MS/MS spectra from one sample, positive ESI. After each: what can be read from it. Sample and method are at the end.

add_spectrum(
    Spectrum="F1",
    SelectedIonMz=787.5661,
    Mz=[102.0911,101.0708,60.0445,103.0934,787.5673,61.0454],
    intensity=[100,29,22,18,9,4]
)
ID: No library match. No formula scored well. Fragments with one fitting formula: 101.0708 C4H9N2O+, 60.0445 C2H6NO+. RT = 9.3 min

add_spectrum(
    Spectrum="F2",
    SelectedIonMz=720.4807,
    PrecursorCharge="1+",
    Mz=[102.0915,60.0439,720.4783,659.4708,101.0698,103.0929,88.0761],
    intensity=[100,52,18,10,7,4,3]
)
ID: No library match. No formula scored well. Fragments with one fitting formula: 101.0698 C4H9N2O+, 60.0439 C2H6NO+. RT = 9.3 min

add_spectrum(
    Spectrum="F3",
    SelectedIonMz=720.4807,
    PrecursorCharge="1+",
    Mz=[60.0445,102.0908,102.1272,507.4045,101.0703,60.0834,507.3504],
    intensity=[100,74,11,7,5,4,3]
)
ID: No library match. No formula scored well. Fragments with one fitting formula: 102.1272 C6H16N+, 101.0703 C4H9N2O+, 60.0445 C2H6NO+. RT = 9.3 min

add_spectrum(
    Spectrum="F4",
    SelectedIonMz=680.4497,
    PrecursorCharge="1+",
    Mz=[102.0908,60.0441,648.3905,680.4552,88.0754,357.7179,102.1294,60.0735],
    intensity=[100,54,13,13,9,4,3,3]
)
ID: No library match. No formula scored well. Fragments with one fitting formula: 88.0754 C4H10NO+, 60.0441 C2H6NO+. RT = 9.3 min

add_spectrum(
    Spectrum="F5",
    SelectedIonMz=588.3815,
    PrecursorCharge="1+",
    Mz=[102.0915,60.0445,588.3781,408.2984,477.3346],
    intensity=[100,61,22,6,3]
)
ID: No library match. Ranked ion formulas (unconfirmed): C34H55NO5P+ (93% of fragment height). Fragments with one fitting formula: 60.0445 C2H6NO+. RT = 9.4 min

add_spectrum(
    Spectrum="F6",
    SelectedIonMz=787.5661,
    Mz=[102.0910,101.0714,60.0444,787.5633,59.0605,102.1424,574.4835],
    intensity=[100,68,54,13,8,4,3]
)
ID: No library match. No formula scored well. Fragments with one fitting formula: 101.0714 C4H9N2O+, 60.0444 C2H6NO+, 59.0605 C2H7N2+. RT = 9.4 min

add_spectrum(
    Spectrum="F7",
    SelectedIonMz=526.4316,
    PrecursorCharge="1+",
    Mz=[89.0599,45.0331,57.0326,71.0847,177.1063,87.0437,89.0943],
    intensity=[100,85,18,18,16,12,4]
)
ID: C27H60NO8+; most likely C27H56O8 as [M+NH4]+. No structure assigned. Class: Organooxygen compounds. Estimated probability 0.76. RT = 9.4 min.
Ranked candidates for C27H56O8 [M+NH4]+: CCCCCCCCCCCCCOCCOCCOCCOCCOCCOCCOCCO: 0.14 | CC(C)CCCCCCCCCCOCCOCCOCCOCCOCCOCCOCCO: 0.04 | other: 0.82
Peaks: 45.0331 C2H5O+ | 57.0326 C3H5O+ | 71.0847 C5H11+ | 87.0437 C4H7O2+

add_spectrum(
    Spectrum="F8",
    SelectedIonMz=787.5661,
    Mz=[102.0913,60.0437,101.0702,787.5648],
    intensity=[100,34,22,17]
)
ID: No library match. No formula scored well. Fragments with one fitting formula: 101.0702 C4H9N2O+, 60.0437 C2H6NO+. RT = 9.4 min

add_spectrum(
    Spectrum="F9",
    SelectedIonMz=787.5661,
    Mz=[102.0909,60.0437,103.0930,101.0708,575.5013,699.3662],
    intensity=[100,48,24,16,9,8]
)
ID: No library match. No formula scored well. Fragments with one fitting formula: 101.0708 C4H9N2O+, 60.0437 C2H6NO+. RT = 9.4 min

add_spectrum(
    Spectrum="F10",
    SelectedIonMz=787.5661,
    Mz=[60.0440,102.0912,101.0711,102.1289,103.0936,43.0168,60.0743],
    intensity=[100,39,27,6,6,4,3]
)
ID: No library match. No formula scored well. Fragments with one fitting formula: 101.0711 C4H9N2O+, 60.0440 C2H6NO+. RT = 9.4 min

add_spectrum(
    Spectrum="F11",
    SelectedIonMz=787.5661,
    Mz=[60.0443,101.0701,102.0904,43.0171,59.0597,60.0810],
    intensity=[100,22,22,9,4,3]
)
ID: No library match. No formula scored well. Fragments with one fitting formula: 101.0701 C4H9N2O+, 60.0443 C2H6NO+, 43.0171 C2H3O+. RT = 9.4 min

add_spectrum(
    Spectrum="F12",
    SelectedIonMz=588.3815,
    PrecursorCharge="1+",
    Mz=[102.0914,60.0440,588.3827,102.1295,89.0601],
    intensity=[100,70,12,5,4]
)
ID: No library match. Ranked ion formulas (unconfirmed): C34H55NO5P+ (77% of fragment height). The first would be C34H54NO5P as [M+H]+. If C34H55NO5P+: fragment formulas: 102.0914 C5H12NO+, 60.0440 C2H6NO+. RT = 9.4 min

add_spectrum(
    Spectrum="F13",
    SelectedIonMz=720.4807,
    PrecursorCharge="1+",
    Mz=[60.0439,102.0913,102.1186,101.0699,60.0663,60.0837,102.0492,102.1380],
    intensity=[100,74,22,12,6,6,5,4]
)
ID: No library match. No formula scored well. Fragments with one fitting formula: 101.0699 C4H9N2O+, 60.0439 C2H6NO+. RT = 9.4 min

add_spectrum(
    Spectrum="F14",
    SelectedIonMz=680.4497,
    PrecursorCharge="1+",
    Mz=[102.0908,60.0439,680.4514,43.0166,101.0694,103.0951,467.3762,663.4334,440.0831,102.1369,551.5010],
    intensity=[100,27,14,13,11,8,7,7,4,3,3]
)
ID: Tentatively the lipid PS 28:0 (C34H66NO10P, [M+H]+). A better scan would help confirm this. Estimated probability 0.62. RT = 9.4 min.
Peaks: 43.0166 C2H3O+ | 60.0439 C2H6NO+ | 102.0908 C5H12NO+ | 680.4514 precursor

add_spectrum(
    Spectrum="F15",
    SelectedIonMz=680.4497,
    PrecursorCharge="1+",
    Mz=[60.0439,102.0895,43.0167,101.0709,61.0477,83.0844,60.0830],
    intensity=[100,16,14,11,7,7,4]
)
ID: Tentatively the lipid PS 28:0 (C34H66NO10P, [M+H]+). A better scan would help confirm this. Estimated probability 0.62. RT = 9.4 min.
Peaks: 43.0167 C2H3O+ | 60.0439 C2H6NO+ | 83.0844 C6H11+

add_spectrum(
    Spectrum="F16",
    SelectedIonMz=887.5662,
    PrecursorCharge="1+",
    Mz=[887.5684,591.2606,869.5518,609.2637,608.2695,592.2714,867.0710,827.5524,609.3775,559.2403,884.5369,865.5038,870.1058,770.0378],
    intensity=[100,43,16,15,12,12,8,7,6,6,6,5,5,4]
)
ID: Best ion formula, uncertain: C55H75N4O6+. Class: Tetrapyrroles and derivatives. Estimated probability 0.76. RT = 9.4 min.
Ranked candidates for C55H74N4O6 [M+H]+: Bacteriochlorophyll B, CC=C1c2cc3[nH]c4c(c3C)C(=O)C(C(=O)OC)c4c3nc(cc4[nH]c(cc(n2)C1C)c(C(C)=O)c4C)C(C)C3CCC(=O)OCC=C(C)CCCC(C)CCCC(C)CCCC(C)C: 0.10 | C=Cc1c(C)c2cc3nc(c4c5[nH]c(cc6nc(cc1[nH]2)C(CO)=C6CC)c(C)c5C(O)=C4C(=O)OC)C(CCC(=O)OCC=C(C)CCCC(C)CCCC(C)CCCC(C)C)C3C: 0.08 | C=CC1=C(C)c2cc3[nH]c(c4c5[nH]c(cc6nc(cc1n2)C(CO)=C6CC)c(C)c5C(O)=C4C(=O)OC)C(CCC(=O)OCC=C(C)CCCC(C)CCCC(C)CCCC(C)C)C3C: 0.07 | C=Cc1c(C)c2cc3nc(c4c5[nH]c(cc6nc(cc1[nH]2)C(=CO)C6CC)c(C)c5C(=O)C4C(=O)OC)C(CCC(=O)OCC=C(C)CCCC(C)CCCC(C)CCCC(C)C)C3C: 0.04 | C=Cc1c(=CO)c2cc3nc(c4c5nc(cc6[nH]c(cc1[nH]2)c(C)c6CC)=C(C)C5=C(O)C4C(=O)OC)C(CCC(=O)OCC=C(C)CCCC(C)CCCC(C)CCCC(C)C)C3C: 0.03 | other: 0.68
Peaks: 591.2606 C35H35N4O5+ | 592.2714 C37H38NO6+ | 608.2695 C36H38N3O6+ | 609.3775 C38H49N4O3+ | 827.5524 C54H73N3O4+• | 869.5518 C55H73N4O5+ (H2O lost) | 887.5684 precursor

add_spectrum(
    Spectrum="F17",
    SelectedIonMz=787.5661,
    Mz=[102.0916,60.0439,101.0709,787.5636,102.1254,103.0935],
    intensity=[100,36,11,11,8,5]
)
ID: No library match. No formula scored well. Fragments with one fitting formula: 102.0916 C5H12NO+, 101.0709 C4H9N2O+, 60.0439 C2H6NO+. RT = 9.5 min

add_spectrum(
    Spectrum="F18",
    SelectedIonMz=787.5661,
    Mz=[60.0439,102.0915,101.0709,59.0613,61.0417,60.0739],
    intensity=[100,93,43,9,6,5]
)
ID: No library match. No formula scored well. Fragments with one fitting formula: 101.0709 C4H9N2O+, 60.0439 C2H6NO+, 59.0613 C2H7N2+. RT = 9.5 min

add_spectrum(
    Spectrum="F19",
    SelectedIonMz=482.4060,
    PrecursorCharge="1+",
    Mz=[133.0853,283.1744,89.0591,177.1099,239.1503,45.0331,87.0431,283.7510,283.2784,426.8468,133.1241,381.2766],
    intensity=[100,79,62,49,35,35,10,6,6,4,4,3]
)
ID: C25H56NO7+; most likely C25H52O7 as [M+NH4]+. No structure assigned. Class: Organooxygen compounds. Estimated probability 0.86. RT = 9.5 min.
Ranked candidates for C25H52O7 [M+NH4]+: CCCCCCCCCCCCCOCCOCCOCCOCCOCCOCCO: 0.14 | CCCCCCCCCCCC(C)OCCOCCOCCOCCOCCOCCO (in silico): 0.08 | other: 0.78
Peaks: 45.0331 C2H5O+ | 87.0431 C4H7O2+ | 283.1744 C12H27O7+

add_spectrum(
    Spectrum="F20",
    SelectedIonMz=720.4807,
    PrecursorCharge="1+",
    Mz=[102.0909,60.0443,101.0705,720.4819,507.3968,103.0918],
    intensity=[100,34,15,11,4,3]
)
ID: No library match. No formula scored well. Fragments with one fitting formula: 101.0705 C4H9N2O+, 60.0443 C2H6NO+. RT = 9.5 min

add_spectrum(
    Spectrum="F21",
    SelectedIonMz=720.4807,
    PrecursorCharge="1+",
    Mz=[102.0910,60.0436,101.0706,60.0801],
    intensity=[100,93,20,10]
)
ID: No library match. No formula scored well. Fragments with one fitting formula: 101.0706 C4H9N2O+, 60.0801 C3H10N+, 60.0436 C2H6NO+. RT = 9.5 min

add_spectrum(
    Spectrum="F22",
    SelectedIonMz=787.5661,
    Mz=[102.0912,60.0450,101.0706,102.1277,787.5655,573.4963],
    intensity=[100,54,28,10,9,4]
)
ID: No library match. No formula scored well. Fragments with one fitting formula: 102.1277 C6H16N+, 101.0706 C4H9N2O+, 60.0450 C2H6NO+. RT = 9.5 min

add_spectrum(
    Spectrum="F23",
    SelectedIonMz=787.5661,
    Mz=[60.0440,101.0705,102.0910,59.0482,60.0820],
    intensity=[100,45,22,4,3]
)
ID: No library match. No formula scored well. Fragments with one fitting formula: 101.0705 C4H9N2O+, 60.0440 C2H6NO+. RT = 9.5 min

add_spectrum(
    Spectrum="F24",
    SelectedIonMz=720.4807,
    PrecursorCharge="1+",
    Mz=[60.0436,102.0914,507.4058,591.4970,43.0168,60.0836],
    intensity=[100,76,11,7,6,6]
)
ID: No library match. Ranked ion formulas (unconfirmed): C37H71NO10P+ (87% of fragment height). Fragments with one fitting formula: 60.0436 C2H6NO+, 43.0168 C2H3O+. RT = 9.5 min

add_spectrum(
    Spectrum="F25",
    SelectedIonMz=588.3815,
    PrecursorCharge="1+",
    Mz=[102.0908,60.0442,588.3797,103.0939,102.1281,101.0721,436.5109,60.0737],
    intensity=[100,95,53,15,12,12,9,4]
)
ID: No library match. Ranked ion formulas (unconfirmed): C34H55NO5P+ (65% of fragment height). Fragments with one fitting formula: 102.1281 C6H16N+, 60.0442 C2H6NO+. RT = 9.5 min

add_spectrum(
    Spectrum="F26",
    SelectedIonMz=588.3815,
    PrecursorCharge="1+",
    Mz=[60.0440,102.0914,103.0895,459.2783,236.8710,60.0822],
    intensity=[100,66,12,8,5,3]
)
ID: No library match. Ranked ion formulas (unconfirmed): C34H55NO5P+ (67% of fragment height). Fragments with one fitting formula: 60.0440 C2H6NO+. RT = 9.5 min

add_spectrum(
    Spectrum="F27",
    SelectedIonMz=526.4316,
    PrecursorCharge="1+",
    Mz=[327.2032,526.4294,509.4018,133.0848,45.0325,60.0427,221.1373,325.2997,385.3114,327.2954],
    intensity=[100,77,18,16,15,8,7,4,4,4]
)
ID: Composition C27H60NO8+; not identified further. A better scan would help confirm this. RT = 9.5 min

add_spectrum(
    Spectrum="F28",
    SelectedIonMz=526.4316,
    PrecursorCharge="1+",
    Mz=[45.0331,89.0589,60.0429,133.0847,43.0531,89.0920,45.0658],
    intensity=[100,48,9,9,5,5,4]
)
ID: Best ion formula, uncertain: C27H60NO8+. A better scan would help confirm this. Estimated probability 0.79. RT = 9.5 min.
Ranked candidates for C27H56O8 [M+NH4]+: CCCCCCCCCCCCCOCCOCCOCCOCCOCCOCCOCCO: 0.10 | CCCCCCCCCCCC(C)OCCOCCOCCOCCOCCOCCOCCO (in silico): 0.03 | other: 0.87
Peaks: 43.0531 C3H7+ | 45.0331 C2H5O+

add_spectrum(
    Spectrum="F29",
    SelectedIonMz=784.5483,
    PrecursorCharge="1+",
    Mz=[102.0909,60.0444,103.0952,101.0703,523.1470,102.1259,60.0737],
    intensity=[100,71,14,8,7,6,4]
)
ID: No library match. No formula scored well. Fragments with one fitting formula: 101.0703 C4H9N2O+, 60.0444 C2H6NO+. RT = 9.5 min

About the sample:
Species: Thapsia garganica
Preparation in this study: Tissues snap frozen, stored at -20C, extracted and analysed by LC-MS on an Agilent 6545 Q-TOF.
Data set: Thapsia Chemical Defense
MassIVE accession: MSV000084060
